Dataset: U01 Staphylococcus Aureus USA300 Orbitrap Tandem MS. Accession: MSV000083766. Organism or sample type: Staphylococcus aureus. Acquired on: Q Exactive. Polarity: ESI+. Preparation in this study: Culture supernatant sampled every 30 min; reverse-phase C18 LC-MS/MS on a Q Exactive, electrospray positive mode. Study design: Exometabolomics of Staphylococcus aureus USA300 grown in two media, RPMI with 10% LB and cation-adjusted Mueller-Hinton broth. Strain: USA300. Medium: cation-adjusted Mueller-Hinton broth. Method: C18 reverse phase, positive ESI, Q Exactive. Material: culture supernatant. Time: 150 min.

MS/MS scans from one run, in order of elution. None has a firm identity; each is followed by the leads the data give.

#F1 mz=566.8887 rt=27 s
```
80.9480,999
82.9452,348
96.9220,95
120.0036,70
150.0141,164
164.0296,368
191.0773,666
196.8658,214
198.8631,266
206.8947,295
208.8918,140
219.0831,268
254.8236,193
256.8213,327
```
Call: Likely inorganic or metal-containing ion.

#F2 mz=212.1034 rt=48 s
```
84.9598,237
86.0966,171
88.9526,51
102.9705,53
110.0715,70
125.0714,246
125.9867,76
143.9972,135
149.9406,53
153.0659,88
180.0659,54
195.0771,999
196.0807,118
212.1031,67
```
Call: Ion C9H14N3O3+, likely [M+H]+ of C9H13N3O3; structure open.
Chance of each structure for C9H13N3O3 [M+H]+: NC(=O)CC1NC(=O)C2CCCN2C1=O (in silico), p=0.21; other, p=0.79
Peak formulas, by exact mass: m/z 212.1031 C9H14N3O3+ precursor; m/z 195.0771 C9H11N2O3+ (NH3 lost); m/z 153.0659 C7H9N2O2+ (C2H5NO lost); m/z 125.0714 C6H9N2O+ (C3H5NO2 lost); m/z 110.0715 C5H8N3+; m/z 86.0966 C5H12N+

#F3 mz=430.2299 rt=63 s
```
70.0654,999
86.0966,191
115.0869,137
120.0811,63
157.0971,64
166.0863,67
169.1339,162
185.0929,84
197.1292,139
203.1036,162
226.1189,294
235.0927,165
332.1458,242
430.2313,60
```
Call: Ion C18H32N5O7+, likely [M+H]+ of C18H31N5O7; structure open.
Peak formulas, by exact mass: m/z 430.2313 C18H32N5O7+ precursor; m/z 332.1458 C13H22N3O7+ (C5H10N2 lost); m/z 235.0927 C8H15N2O6+; m/z 226.1189 C10H16N3O3+; m/z 203.1036 C8H15N2O4+; m/z 197.1292 C10H17N2O2+; m/z 185.0929 C8H13N2O3+; m/z 169.1339 C9H17N2O+; m/z 166.0863 C9H12NO2+; m/z 157.0971 C7H13N2O2+; m/z 120.0811 C8H10N+; m/z 115.0869 C5H11N2O+; m/z 86.0966 C5H12N+; m/z 70.0654 C4H8N+

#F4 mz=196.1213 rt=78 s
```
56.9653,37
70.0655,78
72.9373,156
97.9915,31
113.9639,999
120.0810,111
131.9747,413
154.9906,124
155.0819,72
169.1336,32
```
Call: Low-mass fragments fit 155.0819 C7H11N2O2+, 120.0810 C8H10N+. No confident formula. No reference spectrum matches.

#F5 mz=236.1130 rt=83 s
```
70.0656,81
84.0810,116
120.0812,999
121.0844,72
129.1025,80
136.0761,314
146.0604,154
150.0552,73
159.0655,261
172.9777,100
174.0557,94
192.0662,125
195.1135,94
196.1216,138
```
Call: Best ion formula, uncertain: C9H18NO6+.
Chance of each structure for C9H14O6 [M+NH4]+: triacetin, CC(=O)OCC(COC(C)=O)OC(C)=O, p=0.15; other, p=0.85
Peak formulas, by exact mass: m/z 159.0655 C7H11O4+ (C2H7NO2 lost); m/z 150.0552 C8H8NO2+ (CH10O4 lost); m/z 146.0604 C9H8NO+ (H10O5 lost); m/z 136.0761 C8H10NO+; m/z 120.0812 C8H10N+; m/z 84.0810 C5H10N+; m/z 70.0656 C4H8N+

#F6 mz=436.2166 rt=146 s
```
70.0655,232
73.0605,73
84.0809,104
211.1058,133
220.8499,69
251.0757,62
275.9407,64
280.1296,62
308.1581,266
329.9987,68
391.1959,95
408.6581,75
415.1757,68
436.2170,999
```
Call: Best ion formula, uncertain: C18H31N5NaO6+.
Chance of each structure for C18H31N5O6 [M+Na]+: CCC(C)C(NC(=O)C1CCCN1C(=O)C(CCC(N)=O)NC(C)=O)C(=O)NO, p=0.07; CC(=O)NCCCCC(NC(=O)C1CCCN1C(=O)C(N)CCC(N)=O)C(=O)O (in silico), p=0.03; other, p=0.90
Peak formulas, by exact mass: m/z 436.2170 C18H31N5NaO6+ precursor; m/z 391.1959 C17H28N4NaO5+ (CH3NO lost); m/z 280.1296 C13H18N3O4+; m/z 251.0757 C8H12N4NaO4+; m/z 211.1058 C8H16N2NaO3+; m/z 84.0809 C5H10N+; m/z 70.0655 C4H8N+

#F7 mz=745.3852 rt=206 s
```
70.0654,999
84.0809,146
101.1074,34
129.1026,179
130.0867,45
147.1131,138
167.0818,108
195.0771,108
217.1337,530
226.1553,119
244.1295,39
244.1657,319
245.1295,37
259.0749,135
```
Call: Low-mass fragments fit 167.0818 C8H11N2O2+, 147.1131 C6H15N2O2+, 129.1026 C6H13N2O+, 84.0809 C5H10N+, 70.0654 C4H8N+. No confident formula. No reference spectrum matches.

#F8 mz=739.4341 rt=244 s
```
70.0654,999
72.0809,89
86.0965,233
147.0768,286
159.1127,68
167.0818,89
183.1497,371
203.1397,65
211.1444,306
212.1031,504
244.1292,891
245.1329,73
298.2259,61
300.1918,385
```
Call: Ion C34H59N8O10+, likely [M+H]+ of C34H58N8O10; structure open.
Peak formulas, by exact mass: m/z 300.1918 C14H26N3O4+; m/z 244.1292 C10H18N3O4+; m/z 212.1031 C9H14N3O3+; m/z 211.1444 C11H19N2O2+; m/z 203.1397 C9H19N2O3+; m/z 183.1497 C10H19N2O+; m/z 167.0818 C8H11N2O2+; m/z 159.1127 C7H15N2O2+; m/z 147.0768 C5H11N2O3+; m/z 86.0965 C5H12N+; m/z 72.0809 C4H10N+; m/z 70.0654 C4H8N+

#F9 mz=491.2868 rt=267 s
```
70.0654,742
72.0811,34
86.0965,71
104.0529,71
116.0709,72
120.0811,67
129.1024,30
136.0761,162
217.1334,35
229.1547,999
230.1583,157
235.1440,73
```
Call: Best ion formula, uncertain: C25H39N4O6+.
Peak formulas, by exact mass: m/z 235.1440 C13H19N2O2+; m/z 229.1547 C11H21N2O3+; m/z 136.0761 C8H10NO+; m/z 120.0811 C8H10N+; m/z 116.0709 C5H10NO2+; m/z 86.0965 C5H12N+; m/z 70.0654 C4H8N+

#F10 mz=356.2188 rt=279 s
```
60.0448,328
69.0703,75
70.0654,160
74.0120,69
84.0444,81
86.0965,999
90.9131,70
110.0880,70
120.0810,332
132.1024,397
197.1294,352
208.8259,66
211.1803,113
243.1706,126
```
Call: Best ion formula, uncertain: C17H30N3O5+.
Peak formulas, by exact mass: m/z 243.1706 C12H23N2O3+; m/z 211.1803 C12H23N2O+; m/z 197.1294 C10H17N2O2+; m/z 132.1024 C6H14NO2+; m/z 120.0810 C8H10N+; m/z 86.0965 C5H12N+; m/z 84.0444 C4H6NO+; m/z 70.0654 C4H8N+; m/z 69.0703 C5H9+; m/z 60.0448 C2H6NO+

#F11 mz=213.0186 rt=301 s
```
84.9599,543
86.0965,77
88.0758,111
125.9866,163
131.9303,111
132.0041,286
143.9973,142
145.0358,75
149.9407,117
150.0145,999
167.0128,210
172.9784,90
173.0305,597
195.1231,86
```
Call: Losses from the precursor: CH2O2 to 167.0128. No confident formula. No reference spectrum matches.

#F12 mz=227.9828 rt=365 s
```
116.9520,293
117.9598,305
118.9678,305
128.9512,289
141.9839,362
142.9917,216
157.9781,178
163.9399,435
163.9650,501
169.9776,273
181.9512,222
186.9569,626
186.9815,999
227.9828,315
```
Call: Likely inorganic or metal-containing ion.

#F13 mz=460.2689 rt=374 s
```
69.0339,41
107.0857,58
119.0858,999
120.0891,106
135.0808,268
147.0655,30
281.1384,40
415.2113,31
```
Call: Low-mass fragments fit 135.0808 C9H11O+, 119.0858 C9H11+, 107.0857 C8H11+. No confident formula. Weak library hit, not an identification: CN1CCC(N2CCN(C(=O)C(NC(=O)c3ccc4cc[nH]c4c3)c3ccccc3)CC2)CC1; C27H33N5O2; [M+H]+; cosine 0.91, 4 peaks.
